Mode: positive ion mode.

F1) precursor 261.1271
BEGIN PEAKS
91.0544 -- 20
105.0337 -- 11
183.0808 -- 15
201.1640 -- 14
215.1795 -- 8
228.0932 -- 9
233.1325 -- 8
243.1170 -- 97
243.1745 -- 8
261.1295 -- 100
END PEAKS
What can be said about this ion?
Precursor loses H2O to 243.1170, C6H6 to 183.0808. Tentative formulas, best first: C19H17O+ (score 0.88, explains 77%); C11H21N2O3S+ (score 0.12, explains 59%). Assuming C19H17O+: main product ions: 243.1170 C19H15+, 233.1325 C18H17+, 183.0808 C13H11O+, 105.0337 C7H5O+, 91.0544 C7H7+. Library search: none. It comes off at 1108 s.

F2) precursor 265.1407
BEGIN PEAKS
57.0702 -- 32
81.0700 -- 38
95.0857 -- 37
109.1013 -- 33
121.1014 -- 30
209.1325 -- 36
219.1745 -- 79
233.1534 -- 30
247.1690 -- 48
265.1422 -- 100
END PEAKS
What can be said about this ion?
Ion formula probably C13H22NaO4+. The call may need more than this one scan. Estimated probability 0.51. It comes off at 1111 s.
Peaks: 57.0702 = C4H9+; 81.0700 = C6H9+ loss of C7H13NaO4; 95.0857 = C7H11+ loss of C6H11NaO4; 109.1013 = C8H13+ loss of C5H9NaO4; 121.1014 = C9H13+ loss of C4H9NaO4; 265.1422 = precursor

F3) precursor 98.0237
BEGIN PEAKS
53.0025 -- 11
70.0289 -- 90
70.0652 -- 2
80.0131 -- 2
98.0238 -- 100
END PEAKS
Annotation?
Likely formula C4H3NO2 ([M+H]+, ion C4H4NO2+). Estimated probability 0.87. It comes off at 1112 s.
Possible structures for C4H3NO2 [M+H]+ (probability): Maleimide, O=C1C=CC(=O)N1: 0.39; 5-iminofuran-2-one, N=C1C=CC(=O)O1: 0.09; 3-iminocyclobutane-1,2-dione, N=C1CC(=O)C1=O: 0.07; 1H-pyrrole-2,3-dione, O=C1C=CNC1=O: 0.06; 3-iminofuran-2-one, N=C1C=COC1=O: 0.03; other: 0.36
Peaks: 53.0025 = C3HO+ loss of CH3NO; 70.0289 = C3H4NO+ loss of CO; 98.0238 = precursor

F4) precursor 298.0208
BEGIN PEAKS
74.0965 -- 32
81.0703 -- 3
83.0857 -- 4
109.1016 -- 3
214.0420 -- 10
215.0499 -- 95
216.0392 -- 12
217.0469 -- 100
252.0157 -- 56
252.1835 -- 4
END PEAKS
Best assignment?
Ion formula probably C14H12Cl2NO2+. What was isolated is the M+2 isotope of that ion. It comes off at 1115 s.

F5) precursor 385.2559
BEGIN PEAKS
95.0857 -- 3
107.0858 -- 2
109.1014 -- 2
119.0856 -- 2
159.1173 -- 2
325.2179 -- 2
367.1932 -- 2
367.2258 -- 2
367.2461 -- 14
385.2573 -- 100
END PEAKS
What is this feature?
Likely formula C19H38O6 ([M+Na]+, ion C19H38NaO6+). Estimated probability 0.79. It comes off at 1118 s.
Peaks: 95.0857 = C7H11+; 107.0858 = C8H11+; 109.1014 = C8H13+; 119.0856 = C9H11+; 159.1173 = C12H15+; 367.2461 = C19H36NaO5+ loss of H2O; 385.2573 = precursor

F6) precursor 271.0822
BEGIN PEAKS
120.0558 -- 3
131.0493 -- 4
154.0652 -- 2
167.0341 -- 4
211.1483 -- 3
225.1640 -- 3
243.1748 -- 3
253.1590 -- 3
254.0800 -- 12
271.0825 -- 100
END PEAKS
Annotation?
Low-mass fragments fit 120.0558 C6H6N3+. Tentative formulas, best first: C12H15O7+ (score 0.13, explains 36%). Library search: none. It comes off at 1127 s.

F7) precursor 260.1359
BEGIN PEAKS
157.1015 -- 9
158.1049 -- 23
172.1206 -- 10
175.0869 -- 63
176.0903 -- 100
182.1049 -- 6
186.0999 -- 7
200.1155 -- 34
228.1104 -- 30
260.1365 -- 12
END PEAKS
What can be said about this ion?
Ion formula C16H19O3+; adduct and structure open. What was isolated is the M+1 isotope of that ion. It comes off at 1131 s.

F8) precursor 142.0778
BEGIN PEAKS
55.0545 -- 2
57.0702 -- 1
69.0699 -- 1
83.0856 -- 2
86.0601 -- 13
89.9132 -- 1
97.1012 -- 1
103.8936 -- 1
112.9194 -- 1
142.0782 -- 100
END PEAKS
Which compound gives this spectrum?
No confident formula. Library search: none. It comes off at 1132 s.

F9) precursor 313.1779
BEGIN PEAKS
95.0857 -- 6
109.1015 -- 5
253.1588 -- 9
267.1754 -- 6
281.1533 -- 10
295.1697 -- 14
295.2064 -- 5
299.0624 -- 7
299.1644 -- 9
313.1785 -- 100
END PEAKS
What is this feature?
Ion formula C18H26NaO3+; adduct and structure open. Another ion of the same compound would help confirm this. Estimated probability 0.94. It comes off at 1143 s.
Peaks: 95.0857 = C7H11+; 109.1015 = C8H13+; 253.1588 = C18H21O+ loss of H5NaO2; 313.1785 = precursor

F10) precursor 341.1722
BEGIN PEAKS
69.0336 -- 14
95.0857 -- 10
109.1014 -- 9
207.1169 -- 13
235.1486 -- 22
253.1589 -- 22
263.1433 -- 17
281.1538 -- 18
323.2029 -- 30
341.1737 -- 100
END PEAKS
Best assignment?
Ion formula probably C19H26NaO4+. Another ion of the same compound would help confirm this. Estimated probability 0.78. It comes off at 1147 s.
Peaks: 69.0336 = C4H5O+; 95.0857 = C7H11+; 109.1014 = C8H13+; 207.1169 = C16H15+ loss of C3H11NaO4; 235.1486 = C18H19+ loss of CH7NaO4; 253.1589 = C18H21O+ loss of CH5NaO3; 263.1433 = C19H19O+ loss of H7NaO3; 281.1538 = C19H21O2+ loss of H5NaO2; 341.1737 = precursor

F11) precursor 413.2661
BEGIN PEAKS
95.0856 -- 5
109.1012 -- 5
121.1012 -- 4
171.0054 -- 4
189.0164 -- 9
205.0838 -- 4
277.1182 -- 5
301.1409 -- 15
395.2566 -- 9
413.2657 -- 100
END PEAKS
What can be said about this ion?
Ion formula probably C24H38NaO4+. Estimated probability 0.83. It comes off at 1170 s.
Peaks: 95.0856 = C7H11+; 109.1012 = C8H13+; 121.1012 = C9H13+; 189.0164 = C8H6NaO4+; 205.0838 = C10H14NaO3+; 301.1409 = C16H22NaO4+ loss of C8H16; 395.2566 = C24H36NaO3+ loss of H2O; 413.2657 = precursor

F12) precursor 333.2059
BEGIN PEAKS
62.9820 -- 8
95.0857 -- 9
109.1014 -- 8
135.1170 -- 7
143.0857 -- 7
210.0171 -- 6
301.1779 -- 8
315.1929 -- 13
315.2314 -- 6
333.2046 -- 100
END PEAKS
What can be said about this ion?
Ion formula C20H29O4+; adduct and structure open. Estimated probability 0.99. It comes off at 1172 s.
Peaks: 95.0857 = C7H11+; 109.1014 = C8H13+; 135.1170 = C10H15+ loss of C10H14O4; 143.0857 = C11H11+ loss of C9H18O4; 333.2046 = precursor

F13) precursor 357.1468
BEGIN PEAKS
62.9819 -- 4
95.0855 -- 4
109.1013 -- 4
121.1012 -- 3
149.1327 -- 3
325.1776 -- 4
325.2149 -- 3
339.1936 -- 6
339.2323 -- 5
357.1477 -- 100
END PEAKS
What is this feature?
Low-mass fragments fit 149.1327 C11H17+, 121.1012 C9H13+, 109.1013 C8H13+, 95.0855 C7H11+. No confident formula. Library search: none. It comes off at 1180 s.

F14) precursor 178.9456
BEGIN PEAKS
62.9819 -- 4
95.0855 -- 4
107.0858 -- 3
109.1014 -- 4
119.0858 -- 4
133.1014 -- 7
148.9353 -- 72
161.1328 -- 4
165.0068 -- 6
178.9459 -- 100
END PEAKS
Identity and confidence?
Precursor loses CH2O to 148.9353. No confident formula. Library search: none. It comes off at 1189 s.

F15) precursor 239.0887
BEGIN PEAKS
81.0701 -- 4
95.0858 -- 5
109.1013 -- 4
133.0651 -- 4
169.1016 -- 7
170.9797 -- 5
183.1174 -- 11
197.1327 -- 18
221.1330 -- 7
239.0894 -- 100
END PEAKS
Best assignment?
Low-mass fragments fit 109.1013 C8H13+, 95.0858 C7H11+, 81.0701 C6H9+. No confident formula. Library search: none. It comes off at 1190 s.

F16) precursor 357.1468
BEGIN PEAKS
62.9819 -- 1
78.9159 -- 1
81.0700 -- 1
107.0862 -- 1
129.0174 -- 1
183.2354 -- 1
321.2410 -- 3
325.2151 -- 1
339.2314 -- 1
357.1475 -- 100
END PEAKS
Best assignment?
Low-mass fragments fit 107.0862 C8H11+, 81.0700 C6H9+. No confident formula. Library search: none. It comes off at 1224 s.

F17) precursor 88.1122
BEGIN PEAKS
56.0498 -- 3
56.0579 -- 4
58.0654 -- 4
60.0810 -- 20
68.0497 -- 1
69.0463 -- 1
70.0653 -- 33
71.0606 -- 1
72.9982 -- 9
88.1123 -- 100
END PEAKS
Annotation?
Likely formula C5H13N ([M+H]+, ion C5H14N+). It comes off at 1259 s.

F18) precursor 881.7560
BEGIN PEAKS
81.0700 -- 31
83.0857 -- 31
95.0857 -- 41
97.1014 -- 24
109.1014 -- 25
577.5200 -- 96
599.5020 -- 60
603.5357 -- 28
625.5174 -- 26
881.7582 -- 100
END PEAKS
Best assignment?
Likely formula C55H102O6 ([M+Na]+, ion C55H102NaO6+). Class: Glycerolipids. Estimated probability 0.92. It comes off at 1283 s.
Peaks: 81.0700 = C6H9+; 83.0857 = C6H11+; 95.0857 = C7H11+; 97.1014 = C7H13+; 109.1014 = C8H13+; 625.5174 = C39H70NaO4+; 881.7582 = precursor

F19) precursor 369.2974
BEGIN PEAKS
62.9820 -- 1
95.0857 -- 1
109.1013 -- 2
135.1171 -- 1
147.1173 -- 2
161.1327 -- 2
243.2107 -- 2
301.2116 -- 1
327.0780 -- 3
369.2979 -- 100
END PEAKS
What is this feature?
Low-mass fragments fit 161.1327 C12H17+, 147.1173 C11H15+, 135.1171 C10H15+, 109.1013 C8H13+, 95.0857 C7H11+. No confident formula. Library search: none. It comes off at 1293 s.

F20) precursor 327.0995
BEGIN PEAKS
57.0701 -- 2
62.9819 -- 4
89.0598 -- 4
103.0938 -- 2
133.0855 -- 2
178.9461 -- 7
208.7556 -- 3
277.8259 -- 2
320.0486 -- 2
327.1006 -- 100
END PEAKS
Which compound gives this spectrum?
Low-mass fragments fit 89.0598 C4H9O2+, 57.0701 C4H9+. No confident formula. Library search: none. It comes off at 1330 s.

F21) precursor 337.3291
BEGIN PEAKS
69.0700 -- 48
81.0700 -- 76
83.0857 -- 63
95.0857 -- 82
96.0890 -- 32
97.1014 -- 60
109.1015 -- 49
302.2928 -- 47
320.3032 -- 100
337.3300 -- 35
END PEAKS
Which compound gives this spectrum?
Ion formula probably C22H42NO+. What was isolated is the M+1 isotope of that ion. Estimated probability 0.89. It comes off at 1358 s.

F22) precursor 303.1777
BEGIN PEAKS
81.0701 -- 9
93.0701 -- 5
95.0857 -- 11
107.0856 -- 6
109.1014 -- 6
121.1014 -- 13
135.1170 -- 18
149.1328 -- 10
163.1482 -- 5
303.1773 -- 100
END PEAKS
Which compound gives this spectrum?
Low-mass fragments fit 163.1482 C12H19+, 149.1328 C11H17+, 135.1170 C10H15+, 121.1014 C9H13+, 109.1014 C8H13+, 107.0856 C8H11+, 95.0857 C7H11+, 93.0701 C7H9+, 81.0701 C6H9+. Tentative formulas, best first: C19H27OS+ (score 0.41, explains 100%). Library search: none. It comes off at 1416 s.

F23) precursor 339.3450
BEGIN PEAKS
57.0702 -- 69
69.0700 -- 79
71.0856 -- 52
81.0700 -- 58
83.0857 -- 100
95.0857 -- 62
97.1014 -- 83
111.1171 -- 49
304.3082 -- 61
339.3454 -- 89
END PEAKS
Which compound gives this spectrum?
A weak lead: FA 22:1 amide, C22H43NO, [M+H]+. What was isolated is the M+1 isotope of that ion. Estimated probability 0.91. It comes off at 1442 s.

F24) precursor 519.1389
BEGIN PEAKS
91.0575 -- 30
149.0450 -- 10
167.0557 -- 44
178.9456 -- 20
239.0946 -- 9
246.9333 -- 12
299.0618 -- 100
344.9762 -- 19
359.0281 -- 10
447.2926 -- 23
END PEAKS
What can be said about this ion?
Reads as siloxane background ion. Estimated probability 0.95. It comes off at 1445 s.

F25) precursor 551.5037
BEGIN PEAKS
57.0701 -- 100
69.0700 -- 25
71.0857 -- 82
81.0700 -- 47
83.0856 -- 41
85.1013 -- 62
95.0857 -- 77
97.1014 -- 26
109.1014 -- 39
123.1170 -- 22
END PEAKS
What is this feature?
Ion formula probably C35H67O4+. It comes off at 1449 s.
Peaks: 57.0701 = C4H9+; 69.0700 = C5H9+; 71.0857 = C5H11+; 81.0700 = C6H9+; 83.0856 = C6H11+; 85.1013 = C6H13+; 95.0857 = C7H11+; 97.1014 = C7H13+; 109.1014 = C8H13+; 123.1170 = C9H15+

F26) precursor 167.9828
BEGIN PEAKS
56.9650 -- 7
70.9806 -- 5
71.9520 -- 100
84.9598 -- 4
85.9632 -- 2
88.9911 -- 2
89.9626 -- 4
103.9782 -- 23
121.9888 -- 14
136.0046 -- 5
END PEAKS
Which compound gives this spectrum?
Reads as inorganic or metal-containing ion. Estimated probability 0.80. It comes off at 1503 s.

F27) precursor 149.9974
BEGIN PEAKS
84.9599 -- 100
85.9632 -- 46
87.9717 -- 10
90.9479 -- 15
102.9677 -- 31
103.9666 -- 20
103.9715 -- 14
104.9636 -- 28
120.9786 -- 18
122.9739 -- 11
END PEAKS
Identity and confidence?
Reads as inorganic or metal-containing ion. Estimated probability 0.80. It comes off at 1533 s.

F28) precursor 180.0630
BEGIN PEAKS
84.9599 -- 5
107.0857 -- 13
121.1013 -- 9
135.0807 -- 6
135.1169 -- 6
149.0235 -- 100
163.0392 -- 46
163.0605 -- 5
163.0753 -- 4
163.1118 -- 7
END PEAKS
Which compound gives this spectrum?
Ion formula probably C7H11NNaO3+. Another ion of the same compound would help confirm this. Much of the strong signal is not assigned to this ion. It comes off at 1634 s.

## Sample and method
Acquired on: Q Exactive HF
Preparation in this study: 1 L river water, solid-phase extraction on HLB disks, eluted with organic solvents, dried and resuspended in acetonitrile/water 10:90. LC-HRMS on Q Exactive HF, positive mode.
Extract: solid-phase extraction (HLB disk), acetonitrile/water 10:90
Method: LC-HRMS Q Exactive HF, positive mode
Material: river surface water
Setting: river, Luxembourg monitoring
Title: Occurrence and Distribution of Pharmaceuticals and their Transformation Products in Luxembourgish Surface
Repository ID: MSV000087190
